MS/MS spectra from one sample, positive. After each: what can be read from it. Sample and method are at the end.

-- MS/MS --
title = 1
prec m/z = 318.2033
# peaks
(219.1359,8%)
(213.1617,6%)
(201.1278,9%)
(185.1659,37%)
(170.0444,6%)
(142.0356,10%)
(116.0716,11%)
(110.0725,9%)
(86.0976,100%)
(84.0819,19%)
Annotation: Ion C14H28N3O5+, likely [M+H]+ of C14H27N3O5; structure open. Eluted at 76 s.
Candidates for C14H27N3O5 [M+H]+, with the chance of each: 0.15 Ile-Val-Ser, CCC(C)C(N)C(=O)NC(C(=O)NC(CO)C(=O)O)C(C)C; 0.13 Val-Leu-Ser, CC(C)CC(NC(=O)C(N)C(C)C)C(=O)NC(CO)C(=O)O; 0.11 Leu-Val-Ser, CC(C)CC(N)C(=O)NC(C(=O)NC(CO)C(=O)O)C(C)C; 0.11 Val-Ile-Ser, CCC(C)C(NC(=O)C(N)C(C)C)C(=O)NC(CO)C(=O)O; 0.50 other
Peak assignments: m/z 219.1359 C9H19N2O4+ (loss of C5H9NO); m/z 213.1617 C11H21N2O2+ (loss of C3H7NO3); m/z 185.1659 C10H21N2O+ (loss of C4H7NO4); m/z 116.0716 C5H10NO2+; m/z 110.0725 C5H8N3+; m/z 86.0976 C5H12N+; m/z 84.0819 C5H10N+

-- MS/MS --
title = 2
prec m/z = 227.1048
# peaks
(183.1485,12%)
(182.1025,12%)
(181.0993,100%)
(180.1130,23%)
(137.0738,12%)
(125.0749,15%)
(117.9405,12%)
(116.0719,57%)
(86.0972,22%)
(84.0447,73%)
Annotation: Ion C10H15N2O4+, likely [M+H]+ of C10H14N2O4; structure open. Class: Carboxylic acids and derivatives. Eluted at 89 s.
Peak assignments: m/z 181.0993 C9H13N2O2+ (loss of CH2O2); m/z 116.0719 C5H10NO2+ (loss of C5H5NO2); m/z 86.0972 C5H12N+ (loss of C5H3NO4); m/z 84.0447 C4H6NO+ (loss of C6H9NO3)

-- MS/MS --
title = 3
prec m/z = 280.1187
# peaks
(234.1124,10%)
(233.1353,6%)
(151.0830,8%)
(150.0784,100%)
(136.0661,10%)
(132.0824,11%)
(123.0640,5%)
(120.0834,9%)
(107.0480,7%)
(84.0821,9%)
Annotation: Ion C14H18NO5+, likely [M+H]+ of C14H17NO5; structure open. This scan alone may not settle the call. Eluted at 77 s.
Candidates for C14H17NO5 [M+H]+, with the chance of each: 0.27 5-[[(1S)-1-carboxy-2-phenylethyl]amino]-5-oxopentanoic acid, O=C(O)CCCC(=O)NC(Cc1ccccc1)C(=O)O; 0.09 O=C(O)C(Cc1ccccc1)N1CC(O)CC1C(=O)O (in silico); 0.03 2-(1,4-dioxane-2-carbonylamino)-3-phenylpropanoic acid, O=C(O)C(Cc1ccccc1)NC(=O)C1COCCO1; 0.61 other
Peak assignments: m/z 234.1124 C13H16NO3+ (loss of CH2O2); m/z 150.0784 C5H12NO4+ (loss of C9H6O); m/z 132.0824 C9H10N+ (loss of C5H8O5); m/z 84.0821 C5H10N+ (loss of C9H8O5)

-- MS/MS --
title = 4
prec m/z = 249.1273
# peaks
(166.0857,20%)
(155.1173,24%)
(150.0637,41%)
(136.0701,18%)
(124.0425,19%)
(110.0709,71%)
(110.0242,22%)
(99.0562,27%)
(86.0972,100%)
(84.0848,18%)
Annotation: Tentative composition C10H21N2O3S+. This scan alone may not settle the call. Eluted at 74 s.

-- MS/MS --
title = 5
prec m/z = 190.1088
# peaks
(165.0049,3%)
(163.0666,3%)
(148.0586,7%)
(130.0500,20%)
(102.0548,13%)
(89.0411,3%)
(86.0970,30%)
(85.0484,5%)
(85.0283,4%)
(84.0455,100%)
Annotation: Ion formula C8H16NO4+; adduct and structure open. Class: Carboxylic acids and derivatives. This scan alone may not settle the call. Eluted at 74 s.
Peak assignments: m/z 130.0500 C5H8NO3+ (loss of C3H8O); m/z 102.0548 C4H8NO2+ (loss of C4H8O2); m/z 86.0970 C5H12N+ (loss of C3H4O4); m/z 85.0283 C4H5O2+ (loss of C4H11NO2); m/z 84.0455 C4H6NO+ (loss of C4H10O3)

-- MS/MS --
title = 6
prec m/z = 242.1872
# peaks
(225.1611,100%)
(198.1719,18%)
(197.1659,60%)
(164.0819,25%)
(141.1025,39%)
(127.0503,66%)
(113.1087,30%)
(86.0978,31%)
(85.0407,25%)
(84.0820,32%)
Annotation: Tentative composition C12H24N3O2+. This scan alone may not settle the call. Eluted at 79 s.
Candidates, with the chance of each: 0.28 H-Lys-Leu-OH, CC(C)CC(NC(=O)C(N)CCCCN)C(=O)O as [M+H-H2O]+; 0.05 3-(4-aminobutyl)-6-(2-methylpropyl)piperazine-2,5-dione, CC(C)CC1NC(=O)C(CCCCN)NC1=O as [M+H]+; 0.67 other
Peak assignments: m/z 225.1611 C12H21N2O2+ (loss of NH3); m/z 197.1659 C11H21N2O+ (loss of CH3NO); m/z 141.1025 C7H13N2O+ (loss of C5H11NO); m/z 127.0503 C5H7N2O2+ (loss of C7H17N); m/z 113.1087 C6H13N2+ (loss of C6H11NO2); m/z 86.0978 C5H12N+ (loss of C7H12N2O2); m/z 85.0407 C3H5N2O+ (loss of C9H19NO); m/z 84.0820 C5H10N+ (loss of C7H14N2O2)

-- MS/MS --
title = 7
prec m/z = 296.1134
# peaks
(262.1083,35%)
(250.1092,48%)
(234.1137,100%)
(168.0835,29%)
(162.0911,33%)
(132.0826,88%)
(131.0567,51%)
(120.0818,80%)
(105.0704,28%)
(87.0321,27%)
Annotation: [M+H]+ of C14H17NO6; a weak lead is 2-[[(1R)-1-carboxy-2-phenylethyl]amino]pentanedioic acid, O=C(O)CCC(NC(Cc1ccccc1)C(=O)O)C(=O)O or something close to it. Class: Carboxylic acids and derivatives. Eluted at 81 s.
Candidates for C14H17NO6 [M+H]+, with the chance of each: 0.20 2-[[(1R)-1-carboxy-2-phenylethyl]amino]pentanedioic acid, O=C(O)CCC(NC(Cc1ccccc1)C(=O)O)C(=O)O; 0.80 other
Peak assignments: m/z 250.1092 C13H16NO4+ (loss of CH2O2); m/z 234.1137 C13H16NO3+ (loss of CH2O3); m/z 168.0835 C12H10N+ (loss of C2H8O6); m/z 132.0826 C9H10N+ (loss of C5H8O6); m/z 120.0818 C8H10N+ (loss of C6H8O6); m/z 105.0704 C8H9+ (loss of C6H9NO6)

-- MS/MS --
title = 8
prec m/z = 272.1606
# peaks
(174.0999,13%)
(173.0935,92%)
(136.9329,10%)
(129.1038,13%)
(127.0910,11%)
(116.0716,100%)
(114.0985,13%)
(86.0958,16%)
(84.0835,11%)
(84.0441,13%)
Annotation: [M+H]+ of C12H21N3O4; a weak lead is Val-Gly-Pro, CC(C)C(N)C(=O)NCC(=O)N1CCCC1C(=O)O or something close to it. Eluted at 81 s.
Candidates for C12H21N3O4 [M+H]+, with the chance of each: 0.40 Val-Gly-Pro, CC(C)C(N)C(=O)NCC(=O)N1CCCC1C(=O)O; 0.04 CC(C)(C)NC(=O)NCC(=O)N1CCCC1C(=O)O; 0.56 other
Peak assignments: m/z 173.0935 C7H13N2O3+ (loss of C5H9NO); m/z 129.1038 C6H13N2O+ (loss of C6H9NO3); m/z 116.0716 C5H10NO2+ (loss of C7H12N2O2); m/z 86.0958 C5H12N+ (loss of C7H10N2O4); m/z 84.0441 C4H6NO+ (loss of C8H16N2O3)

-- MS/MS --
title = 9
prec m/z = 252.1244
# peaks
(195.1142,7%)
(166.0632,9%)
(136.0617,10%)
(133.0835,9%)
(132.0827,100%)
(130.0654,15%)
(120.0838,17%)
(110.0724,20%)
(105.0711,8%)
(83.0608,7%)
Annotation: Tentative composition C13H18NO4+. Eluted at 78 s.
Peak assignments: m/z 136.0617 C4H10NO4+ (loss of C9H8); m/z 132.0827 C9H10N+ (loss of C4H8O4); m/z 130.0654 C9H8N+ (loss of C4H10O4); m/z 105.0711 C8H9+ (loss of C5H9NO4)

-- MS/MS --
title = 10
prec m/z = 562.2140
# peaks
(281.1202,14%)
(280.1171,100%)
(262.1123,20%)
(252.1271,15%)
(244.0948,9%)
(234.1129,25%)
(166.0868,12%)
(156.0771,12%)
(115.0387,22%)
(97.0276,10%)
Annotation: Tentative composition C24H36NO14+. This scan alone may not settle the call. Eluted at 79 s.
Peak assignments: m/z 252.1271 C13H18NO4+; m/z 234.1129 C13H16NO3+; m/z 166.0868 C9H12NO2+; m/z 115.0387 C5H7O3+

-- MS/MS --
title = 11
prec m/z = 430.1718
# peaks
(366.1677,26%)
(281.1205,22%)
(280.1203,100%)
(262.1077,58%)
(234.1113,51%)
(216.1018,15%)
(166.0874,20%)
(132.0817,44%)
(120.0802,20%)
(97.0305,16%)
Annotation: Ion C19H28NO10+, likely [M+H]+ of C19H27NO10; structure open. This scan alone may not settle the call. Eluted at 78 s.
Peak assignments: m/z 281.1205 C18H17O3+ (loss of CH11NO7); m/z 280.1203 C14H18NO5+ (loss of C5H10O5); m/z 262.1077 C14H16NO4+ (loss of C5H12O6); m/z 166.0874 C9H12NO2+; m/z 132.0817 C9H10N+; m/z 97.0305 C5H5O2+

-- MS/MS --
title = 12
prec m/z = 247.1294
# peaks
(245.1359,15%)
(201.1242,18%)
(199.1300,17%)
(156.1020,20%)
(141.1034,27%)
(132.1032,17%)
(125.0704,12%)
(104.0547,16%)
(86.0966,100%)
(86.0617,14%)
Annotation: Tentative composition C10H19N2O5+. Class: Carboxylic acids and derivatives. Eluted at 77 s.
Candidates for C10H18N2O5 [M+H]+, with the chance of each: 0.15 aspartylleucine, CC(C)CC(NC(=O)C(N)CC(=O)O)C(=O)O; 0.10 Asp-Ile, CCC(C)C(NC(=O)C(N)CC(=O)O)C(=O)O; 0.06 Leu-Asp, CC(C)CC(N)C(=O)NC(CC(=O)O)C(=O)O; 0.04 2-[(2-amino-3-carboxypropanoyl)amino]hexanoic acid, CCCCC(NC(=O)C(N)CC(=O)O)C(=O)O; 0.04 beta-Aspartylleucine, CC(C)CC(NC(=O)CC(N)C(=O)O)C(=O)O; 0.61 other
Peak assignments: m/z 201.1242 C9H17N2O3+ (loss of CH2O2); m/z 156.1020 C8H14NO2+ (loss of C2H5NO3); m/z 141.1034 C7H13N2O+ (loss of C3H6O4); m/z 132.1032 C6H14NO2+ (loss of C4H5NO3); m/z 86.0966 C5H12N+ (loss of C5H7NO5); m/z 86.0617 C4H8NO+ (loss of C6H11NO4)

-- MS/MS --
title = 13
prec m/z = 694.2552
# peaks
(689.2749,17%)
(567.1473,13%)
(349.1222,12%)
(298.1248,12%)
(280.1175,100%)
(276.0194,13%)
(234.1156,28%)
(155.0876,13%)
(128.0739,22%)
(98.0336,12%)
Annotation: Tentative composition C29H44NO18+. This scan alone may not settle the call. Eluted at 85 s.
Peak assignments: m/z 349.1222 C25H17O2+; m/z 298.1248 C21H16NO+; m/z 234.1156 C13H16NO3+; m/z 155.0876 C12H11+

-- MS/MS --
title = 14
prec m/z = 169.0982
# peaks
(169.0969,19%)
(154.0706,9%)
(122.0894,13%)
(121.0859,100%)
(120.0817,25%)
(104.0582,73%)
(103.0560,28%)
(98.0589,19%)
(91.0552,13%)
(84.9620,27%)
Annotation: Tentative composition C8H13N2O2+. Some main peaks are unassigned, so the spectrum may be mixed. Eluted at 74 s.

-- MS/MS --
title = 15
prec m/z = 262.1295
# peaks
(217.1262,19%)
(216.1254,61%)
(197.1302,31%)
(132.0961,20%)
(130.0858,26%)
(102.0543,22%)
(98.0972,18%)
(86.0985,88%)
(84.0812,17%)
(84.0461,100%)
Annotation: Ion formula C11H20NO6+; adduct and structure open. Class: Carboxylic acids and derivatives. This scan alone may not settle the call. Eluted at 88 s.
Peak assignments: m/z 216.1254 C10H18NO4+ (loss of CH2O2); m/z 130.0858 C6H12NO2+ (loss of C5H8O4); m/z 102.0543 C4H8NO2+ (loss of C7H12O4); m/z 98.0972 C6H12N+ (loss of C5H8O6); m/z 86.0985 C5H12N+ (loss of C6H8O6); m/z 84.0812 C5H10N+ (loss of C6H10O6); m/z 84.0461 C4H6NO+ (loss of C7H14O5)

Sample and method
Source: Prevotella veroralis
Acquired on: maXis
Run details: method: polar C18 reverse phase, positive ESI, maXis Q-ToF; extract: methanol; time: 72 h anaerobic incubation; material: bacterial culture; strain: Prevotella veroralis F0319; medium: fecal culture medium with bile salts
Dataset: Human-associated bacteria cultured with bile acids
